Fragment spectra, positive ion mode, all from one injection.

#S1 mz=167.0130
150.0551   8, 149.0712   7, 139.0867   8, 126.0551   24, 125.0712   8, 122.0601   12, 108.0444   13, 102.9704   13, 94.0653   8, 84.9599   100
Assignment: Likely calcium adduct ion: CaC5H7N2O2+. tR 78 s.

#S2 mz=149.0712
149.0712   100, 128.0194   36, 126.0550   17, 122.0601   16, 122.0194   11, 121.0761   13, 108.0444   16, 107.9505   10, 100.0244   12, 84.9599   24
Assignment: The ion is C8H9N2O+. tR 77 s.

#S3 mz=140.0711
140.0710   100 "precursor", 122.0602   54 "C7H8NO+ (loss of H2O)", 113.9638   40, 112.0758   30 "C6H10NO+ (loss of CO)", 98.0602   28 "C5H8NO+ (loss of C2H2O)", 95.0856   25, 95.0492   17 "C6H7O+ (loss of CH3NO)", 94.0652   41 "C6H8N+ (loss of CH2O2)", 81.0338   30 "C5H5O+ (loss of C2H5NO)", 74.0968   15
Assignment: C7H10NO2+; most likely C7H9NO2 as [M+H]+. No structure assigned. tR 77 s.

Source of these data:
Instrument: Q Exactive
Sample: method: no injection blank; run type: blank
